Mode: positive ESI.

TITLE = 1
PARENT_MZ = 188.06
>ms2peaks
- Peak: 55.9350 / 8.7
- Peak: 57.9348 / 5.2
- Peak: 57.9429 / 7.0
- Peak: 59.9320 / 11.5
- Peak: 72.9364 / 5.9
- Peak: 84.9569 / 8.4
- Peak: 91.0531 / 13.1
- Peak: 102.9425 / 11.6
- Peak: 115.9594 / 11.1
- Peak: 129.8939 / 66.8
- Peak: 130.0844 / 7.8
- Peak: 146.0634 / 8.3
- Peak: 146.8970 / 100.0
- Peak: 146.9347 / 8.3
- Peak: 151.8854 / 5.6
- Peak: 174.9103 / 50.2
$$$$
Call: Reads as inorganic or metal-containing ion. This scan alone may not settle the call. Retention 179 s.

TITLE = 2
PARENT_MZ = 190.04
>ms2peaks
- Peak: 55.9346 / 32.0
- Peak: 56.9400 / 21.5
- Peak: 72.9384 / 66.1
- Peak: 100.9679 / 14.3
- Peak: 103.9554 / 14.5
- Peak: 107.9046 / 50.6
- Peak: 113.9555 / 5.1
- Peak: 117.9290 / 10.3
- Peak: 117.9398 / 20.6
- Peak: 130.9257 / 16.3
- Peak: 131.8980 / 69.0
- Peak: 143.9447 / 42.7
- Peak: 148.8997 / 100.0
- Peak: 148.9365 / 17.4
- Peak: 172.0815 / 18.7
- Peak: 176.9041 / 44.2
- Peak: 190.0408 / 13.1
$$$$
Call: Reads as inorganic or metal-containing ion. Retention 179 s.

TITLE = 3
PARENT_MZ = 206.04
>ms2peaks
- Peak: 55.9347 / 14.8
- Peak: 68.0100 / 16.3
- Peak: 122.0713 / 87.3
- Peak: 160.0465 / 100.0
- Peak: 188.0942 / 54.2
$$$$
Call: Reads as inorganic or metal-containing ion. This scan alone may not settle the call. The spectrum may be mixed. Retention 179 s.

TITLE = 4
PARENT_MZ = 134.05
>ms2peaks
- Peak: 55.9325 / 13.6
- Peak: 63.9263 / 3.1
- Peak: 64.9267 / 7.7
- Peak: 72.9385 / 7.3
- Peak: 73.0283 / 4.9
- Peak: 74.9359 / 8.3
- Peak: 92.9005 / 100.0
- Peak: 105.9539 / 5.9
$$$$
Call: Reads as inorganic or metal-containing ion. Retention 179 s.

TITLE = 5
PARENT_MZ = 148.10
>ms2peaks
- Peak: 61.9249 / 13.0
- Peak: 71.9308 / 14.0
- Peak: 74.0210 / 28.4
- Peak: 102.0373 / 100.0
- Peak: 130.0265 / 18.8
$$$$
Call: Reads as inorganic or metal-containing ion. This scan alone may not settle the call. Retention 179 s.

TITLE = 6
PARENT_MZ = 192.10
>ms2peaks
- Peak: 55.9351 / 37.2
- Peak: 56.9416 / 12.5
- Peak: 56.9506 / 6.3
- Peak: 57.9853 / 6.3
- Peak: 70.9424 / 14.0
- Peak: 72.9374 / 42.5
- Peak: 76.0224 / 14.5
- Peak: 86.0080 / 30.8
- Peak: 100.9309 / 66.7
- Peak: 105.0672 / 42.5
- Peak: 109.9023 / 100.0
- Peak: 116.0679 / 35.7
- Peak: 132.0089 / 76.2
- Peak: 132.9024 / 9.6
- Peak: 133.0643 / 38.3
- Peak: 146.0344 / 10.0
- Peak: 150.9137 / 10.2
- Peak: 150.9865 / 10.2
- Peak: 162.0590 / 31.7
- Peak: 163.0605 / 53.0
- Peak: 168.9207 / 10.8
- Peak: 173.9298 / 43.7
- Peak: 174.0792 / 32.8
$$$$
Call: Reads as inorganic or metal-containing ion. This scan alone may not settle the call. Retention 179 s.

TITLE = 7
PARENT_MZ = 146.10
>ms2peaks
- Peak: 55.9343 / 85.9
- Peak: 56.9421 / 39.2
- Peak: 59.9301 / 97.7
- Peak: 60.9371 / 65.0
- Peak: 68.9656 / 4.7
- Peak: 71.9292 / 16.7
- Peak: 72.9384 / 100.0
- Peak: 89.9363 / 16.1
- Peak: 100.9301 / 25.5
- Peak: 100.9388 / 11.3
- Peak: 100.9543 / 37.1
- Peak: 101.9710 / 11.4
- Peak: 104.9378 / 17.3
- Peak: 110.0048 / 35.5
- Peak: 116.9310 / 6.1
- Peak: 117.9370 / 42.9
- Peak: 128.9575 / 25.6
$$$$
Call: Reads as inorganic or metal-containing ion. The spectrum may be mixed. Retention 179 s.

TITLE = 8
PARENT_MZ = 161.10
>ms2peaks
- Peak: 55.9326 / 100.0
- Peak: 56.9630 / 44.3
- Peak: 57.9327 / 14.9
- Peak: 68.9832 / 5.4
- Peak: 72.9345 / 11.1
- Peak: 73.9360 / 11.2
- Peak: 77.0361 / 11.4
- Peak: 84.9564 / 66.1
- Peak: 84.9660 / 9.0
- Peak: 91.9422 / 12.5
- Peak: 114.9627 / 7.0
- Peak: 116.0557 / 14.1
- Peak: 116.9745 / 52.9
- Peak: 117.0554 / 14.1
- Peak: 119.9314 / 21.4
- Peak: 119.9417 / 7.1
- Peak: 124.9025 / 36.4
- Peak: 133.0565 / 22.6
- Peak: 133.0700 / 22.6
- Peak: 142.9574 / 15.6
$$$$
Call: Reads as inorganic or metal-containing ion. This scan alone may not settle the call. Retention 180 s.

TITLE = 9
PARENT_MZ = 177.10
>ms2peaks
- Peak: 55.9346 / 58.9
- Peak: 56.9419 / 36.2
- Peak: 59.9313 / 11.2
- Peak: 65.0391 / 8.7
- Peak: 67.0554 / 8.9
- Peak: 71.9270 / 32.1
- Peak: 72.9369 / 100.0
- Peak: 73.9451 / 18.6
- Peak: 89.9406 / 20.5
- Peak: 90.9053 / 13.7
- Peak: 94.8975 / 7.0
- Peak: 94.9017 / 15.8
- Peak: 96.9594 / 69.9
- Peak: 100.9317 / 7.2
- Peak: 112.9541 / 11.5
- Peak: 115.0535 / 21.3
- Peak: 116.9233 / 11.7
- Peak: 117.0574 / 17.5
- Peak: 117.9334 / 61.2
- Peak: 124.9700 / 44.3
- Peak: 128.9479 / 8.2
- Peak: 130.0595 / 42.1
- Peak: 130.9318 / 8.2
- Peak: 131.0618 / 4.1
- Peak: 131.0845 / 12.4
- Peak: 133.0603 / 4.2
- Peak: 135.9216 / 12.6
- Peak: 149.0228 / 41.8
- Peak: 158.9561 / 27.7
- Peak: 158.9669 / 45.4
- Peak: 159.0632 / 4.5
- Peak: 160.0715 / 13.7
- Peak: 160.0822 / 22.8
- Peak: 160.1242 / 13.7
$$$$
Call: Reads as inorganic or metal-containing ion. Retention 180 s.

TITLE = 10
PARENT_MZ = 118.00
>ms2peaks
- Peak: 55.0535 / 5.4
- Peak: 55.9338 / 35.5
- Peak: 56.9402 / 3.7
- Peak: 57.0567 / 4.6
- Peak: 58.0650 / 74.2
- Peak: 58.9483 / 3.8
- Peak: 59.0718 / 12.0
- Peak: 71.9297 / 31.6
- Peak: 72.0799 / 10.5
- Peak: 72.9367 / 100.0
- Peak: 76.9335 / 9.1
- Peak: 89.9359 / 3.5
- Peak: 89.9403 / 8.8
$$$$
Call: Reads as inorganic or metal-containing ion. Retention 180 s.

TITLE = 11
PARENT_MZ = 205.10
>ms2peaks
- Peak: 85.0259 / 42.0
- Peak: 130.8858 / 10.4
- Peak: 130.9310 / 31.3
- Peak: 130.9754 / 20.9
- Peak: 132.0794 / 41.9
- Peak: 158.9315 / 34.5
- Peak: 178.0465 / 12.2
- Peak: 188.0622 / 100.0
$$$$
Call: Reads as inorganic or metal-containing ion. This scan alone may not settle the call. Retention 180 s.

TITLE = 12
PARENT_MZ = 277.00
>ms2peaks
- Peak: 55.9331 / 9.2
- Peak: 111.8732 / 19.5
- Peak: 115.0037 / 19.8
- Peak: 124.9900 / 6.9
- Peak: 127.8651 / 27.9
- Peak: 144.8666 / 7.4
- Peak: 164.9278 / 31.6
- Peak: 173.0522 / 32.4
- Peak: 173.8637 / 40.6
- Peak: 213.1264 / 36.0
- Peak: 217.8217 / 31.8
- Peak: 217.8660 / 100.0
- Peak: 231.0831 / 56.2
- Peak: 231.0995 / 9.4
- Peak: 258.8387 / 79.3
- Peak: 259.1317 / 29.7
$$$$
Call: Reads as inorganic or metal-containing ion. This scan alone may not settle the call. The spectrum may be mixed. Retention 180 s.

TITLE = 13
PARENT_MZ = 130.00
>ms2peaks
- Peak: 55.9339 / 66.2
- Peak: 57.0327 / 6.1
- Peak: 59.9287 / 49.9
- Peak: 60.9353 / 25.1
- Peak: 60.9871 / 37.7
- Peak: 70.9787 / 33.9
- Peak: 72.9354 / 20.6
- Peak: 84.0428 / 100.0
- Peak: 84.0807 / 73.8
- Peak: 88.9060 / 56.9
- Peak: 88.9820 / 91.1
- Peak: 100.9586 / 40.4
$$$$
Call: Reads as inorganic or metal-containing ion. Retention 180 s.

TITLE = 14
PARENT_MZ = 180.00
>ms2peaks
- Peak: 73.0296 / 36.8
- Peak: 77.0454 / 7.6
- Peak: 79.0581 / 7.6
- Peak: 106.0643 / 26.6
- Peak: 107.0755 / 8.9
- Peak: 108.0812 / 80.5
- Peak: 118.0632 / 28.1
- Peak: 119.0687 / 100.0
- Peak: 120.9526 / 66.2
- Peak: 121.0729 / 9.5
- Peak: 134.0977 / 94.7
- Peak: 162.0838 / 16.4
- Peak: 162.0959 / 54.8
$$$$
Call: Reads as inorganic or metal-containing ion. This scan alone may not settle the call. Retention 180 s.

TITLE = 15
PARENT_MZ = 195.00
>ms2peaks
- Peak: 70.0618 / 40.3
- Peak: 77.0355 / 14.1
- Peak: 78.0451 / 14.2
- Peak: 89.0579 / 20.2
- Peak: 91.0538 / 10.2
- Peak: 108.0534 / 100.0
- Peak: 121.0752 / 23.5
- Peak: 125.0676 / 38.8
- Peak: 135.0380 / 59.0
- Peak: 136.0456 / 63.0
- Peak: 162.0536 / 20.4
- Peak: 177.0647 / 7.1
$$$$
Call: Reads as inorganic or metal-containing ion. This scan alone may not settle the call. Retention 180 s.

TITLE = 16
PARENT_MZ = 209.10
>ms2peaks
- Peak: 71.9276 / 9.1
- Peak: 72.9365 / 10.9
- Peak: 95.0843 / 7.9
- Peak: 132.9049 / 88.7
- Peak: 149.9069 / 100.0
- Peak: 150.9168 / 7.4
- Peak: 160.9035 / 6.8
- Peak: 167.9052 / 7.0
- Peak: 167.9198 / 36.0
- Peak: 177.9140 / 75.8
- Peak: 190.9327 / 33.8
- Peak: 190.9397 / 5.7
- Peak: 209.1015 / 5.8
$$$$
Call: Reads as inorganic or metal-containing ion. Retention 180 s.

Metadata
Species: Mus musculus
Acquired on: ABI Sciex 5600 TripleTOF
Material: serum
Genotype: wild type
Treatment: PCB126
This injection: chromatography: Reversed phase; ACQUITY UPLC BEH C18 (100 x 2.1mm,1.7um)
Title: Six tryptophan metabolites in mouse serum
